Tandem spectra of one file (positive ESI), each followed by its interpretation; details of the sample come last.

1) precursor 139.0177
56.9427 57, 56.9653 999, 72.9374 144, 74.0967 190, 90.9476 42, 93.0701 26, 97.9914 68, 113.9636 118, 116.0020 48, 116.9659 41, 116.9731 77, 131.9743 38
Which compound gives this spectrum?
Reads as inorganic or metal-containing ion. Confidence 0.80. Retention time: 3.6 min.

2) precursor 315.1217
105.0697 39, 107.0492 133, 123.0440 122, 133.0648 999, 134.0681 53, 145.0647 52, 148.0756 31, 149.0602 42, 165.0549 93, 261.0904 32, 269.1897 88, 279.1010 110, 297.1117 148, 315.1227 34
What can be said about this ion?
[M+H]+ of C18H18O5; a weak lead is 6-Hydroxyenterolactone, O=C1OCC(Cc2cccc(O)c2)C1Cc1cc(O)ccc1O or something close to it. Likely class: Furanoid lignans. Confidence 0.52. Retention time: 3.6 min.
Peak assignments: 107.0492 = C7H7O+ | 123.0440 = C7H7O2+ | 133.0648 = C9H9O+ | 145.0647 = C10H9O+ | 149.0602 = C9H9O2+ | 165.0549 = C9H9O3+ | 279.1010 = C18H15O3+ | 297.1117 = C18H17O4+ | 315.1227 = precursor
Ranked candidates for C18H18O5 [M+H]+: 5-Hydroxyenterolactone, O=C1OCC(Cc2cccc(O)c2)C1Cc1cc(O)cc(O)c1 (26%) | 4'-Hydroxyenterolactone, O=C1OCC(Cc2ccc(O)c(O)c2)C1Cc1cccc(O)c1 (10%) | 4-Hydroxyenterolactone, O=C1OCC(Cc2cccc(O)c2)C1Cc1ccc(O)c(O)c1 (8%) | 6'-Hydroxyenterolactone, O=C1OCC(Cc2cc(O)ccc2O)C1Cc1cccc(O)c1 (4%) | 6-Hydroxyenterolactone, O=C1OCC(Cc2cccc(O)c2)C1Cc1cc(O)ccc1O (4%) | none of these (48%)

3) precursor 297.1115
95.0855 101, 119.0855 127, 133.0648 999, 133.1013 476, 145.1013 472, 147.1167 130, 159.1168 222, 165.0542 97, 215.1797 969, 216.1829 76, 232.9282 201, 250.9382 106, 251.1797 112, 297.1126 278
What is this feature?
Tentative composition C18H17O4+. Confidence 0.78. Retention time: 3.6 min.
Peak assignments: 95.0855 = C7H11+ | 119.0855 = C9H11+ | 133.0648 = C9H9O+ | 133.1013 = C10H13+ | 145.1013 = C11H13+ | 165.0542 = C9H9O3+ | 297.1126 = precursor
Ranked candidates for C18H18O5 [M+H-H2O]+: 4-Hydroxyenterolactone, O=C1OCC(Cc2cccc(O)c2)C1Cc1ccc(O)c(O)c1 (6%) | 5-Hydroxyenterolactone, O=C1OCC(Cc2cccc(O)c2)C1Cc1cc(O)cc(O)c1 (4%) | none of these (90%)

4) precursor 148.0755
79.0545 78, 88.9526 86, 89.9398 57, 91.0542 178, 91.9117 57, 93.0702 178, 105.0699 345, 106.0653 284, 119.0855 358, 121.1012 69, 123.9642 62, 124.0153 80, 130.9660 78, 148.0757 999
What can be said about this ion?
The ion is C9H10NO+. Retention time: 3.6 min.

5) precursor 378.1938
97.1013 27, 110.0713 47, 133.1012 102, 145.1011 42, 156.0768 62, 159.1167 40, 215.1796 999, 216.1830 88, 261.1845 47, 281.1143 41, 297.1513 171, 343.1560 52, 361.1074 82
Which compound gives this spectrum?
Fragments with one fitting formula: 156.0768 C6H10N3O2+, 133.1012 C10H13+. Formula candidates: C20H29ClN3O2+ 0.10. Retention time: 3.6 min.

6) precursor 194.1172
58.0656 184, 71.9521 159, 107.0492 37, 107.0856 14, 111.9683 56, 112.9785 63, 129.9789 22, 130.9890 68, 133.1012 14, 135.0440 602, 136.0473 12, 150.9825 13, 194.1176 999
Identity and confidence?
Likely formula C11H16NO2 ([M]+, ion C11H16NO2+). Confidence 0.81. Retention time: 3.6 min.
Peak assignments: 58.0656 = C3H8N+ | 107.0492 = C7H7O+ | 135.0440 = C8H7O2+ | 194.1176 = precursor
Ranked candidates for C11H16NO2 [M]+: (4-carboxyphenyl)methyl-trimethylazanium, C[N+](C)(C)Cc1ccc(C(=O)O)cc1 (48%) | (3-carboxyphenyl)methyl-trimethylazanium, C[N+](C)(C)Cc1cccc(C(=O)O)c1 (3%) | none of these (49%)

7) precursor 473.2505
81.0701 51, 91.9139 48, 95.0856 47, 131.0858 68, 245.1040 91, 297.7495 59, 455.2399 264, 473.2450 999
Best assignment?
Mass differences fit H2O to 455.2399. Fragments with one fitting formula: 131.0858 C10H11+, 95.0856 C7H11+, 81.0701 C6H9+. Formula candidates: C22H37N2O9+ 0.09. Retention time: 3.7 min.

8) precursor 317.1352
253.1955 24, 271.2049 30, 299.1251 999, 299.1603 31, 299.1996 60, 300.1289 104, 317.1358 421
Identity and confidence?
Likely formula C16H22O5 ([M+Na]+, ion C16H22NaO5+). This scan alone may not settle the call. Confidence 0.71. Retention time: 3.7 min.
Peak assignments: 299.1251 = C16H20NaO4+ | 317.1358 = precursor

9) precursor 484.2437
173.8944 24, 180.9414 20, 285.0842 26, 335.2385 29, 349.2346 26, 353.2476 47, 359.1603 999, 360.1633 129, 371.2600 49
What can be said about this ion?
Tentative composition C26H34N3O6+. Confidence 0.75. Retention time: 3.7 min.
Peak assignments: 353.2476 = C24H33O2+ | 359.1603 = C19H23N2O5+

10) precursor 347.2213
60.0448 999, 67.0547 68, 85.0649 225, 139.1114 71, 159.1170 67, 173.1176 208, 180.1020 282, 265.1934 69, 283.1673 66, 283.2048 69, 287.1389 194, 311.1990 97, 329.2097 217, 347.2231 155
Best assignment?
The ion is C21H31O4+. This scan alone may not settle the call. Some main peaks are unassigned, so the spectrum may be mixed. Retention time: 3.7 min.

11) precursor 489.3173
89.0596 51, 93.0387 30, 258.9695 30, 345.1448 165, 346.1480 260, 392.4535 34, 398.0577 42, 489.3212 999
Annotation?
Tentative composition C27H46NaO6+. This scan alone may not settle the call. Retention time: 3.8 min.

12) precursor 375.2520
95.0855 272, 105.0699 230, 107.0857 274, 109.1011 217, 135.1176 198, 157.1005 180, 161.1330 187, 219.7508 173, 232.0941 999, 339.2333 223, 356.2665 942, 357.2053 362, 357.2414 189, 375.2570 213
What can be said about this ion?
Tentative composition C23H35O4+. Retention time: 3.8 min.

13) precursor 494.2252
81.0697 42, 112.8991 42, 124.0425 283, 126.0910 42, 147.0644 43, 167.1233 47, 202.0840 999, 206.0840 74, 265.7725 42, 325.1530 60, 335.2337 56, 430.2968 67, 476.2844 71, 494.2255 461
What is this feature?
Tentative composition C25H33N3NaO6+. Another ion of the same compound would help confirm this. Confidence 0.86. Retention time: 3.8 min.
Peak assignments: 81.0697 = C6H9+ | 126.0910 = C7H12NO+ | 147.0644 = C6H11O4+ | 202.0840 = C10H13NNaO2+ | 325.1530 = C17H22N2NaO3+ | 494.2255 = precursor

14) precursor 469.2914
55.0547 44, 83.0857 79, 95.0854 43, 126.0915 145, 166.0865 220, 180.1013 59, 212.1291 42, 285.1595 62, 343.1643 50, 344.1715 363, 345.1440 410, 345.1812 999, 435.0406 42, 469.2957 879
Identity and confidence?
Fragments with one fitting formula: 126.0915 C7H12NO+, 83.0857 C6H11+. Retention time: 3.8 min.

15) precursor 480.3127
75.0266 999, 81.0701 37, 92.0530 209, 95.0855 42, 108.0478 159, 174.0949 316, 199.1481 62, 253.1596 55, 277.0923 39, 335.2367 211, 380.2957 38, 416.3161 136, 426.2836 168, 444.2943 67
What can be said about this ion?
Tentatively CSCCNC(=O)CCC(C)C1CCC2C3C(=O)CC4CC(O)CCC4(C)C3CC(O)C12C (C27H45NO4S, [M+H]+). Confidence 0.67. Retention time: 3.9 min.
Peak assignments: 75.0266 = C3H7S+ | 92.0530 = C3H10NS+ | 95.0855 = C7H11+ | 108.0478 = C3H10NOS+ | 174.0949 = C8H16NOS+ | 199.1481 = C15H19+ | 253.1596 = C18H21O+ | 335.2367 = C24H31O+ | 416.3161 = C26H42NO3+ | 426.2836 = C27H40NOS+ | 444.2943 = C27H42NO2S+
Ranked candidates for C27H45NO4S [M+H]+: CSCCNC(=O)CCC(C)C1CCC2C3C(=O)CC4CC(O)CCC4(C)C3CC(O)C12C (67%) | none of these (33%)

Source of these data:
Sample origin: Rattus norvegicus
Instrument: Q Exactive
Preparation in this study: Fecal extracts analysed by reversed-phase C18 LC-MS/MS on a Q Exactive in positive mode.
Run details: treatment: control diet; material: feces; setting: normal light-dark cycle
Title: ONR Primary - Rat - fecal
Accession: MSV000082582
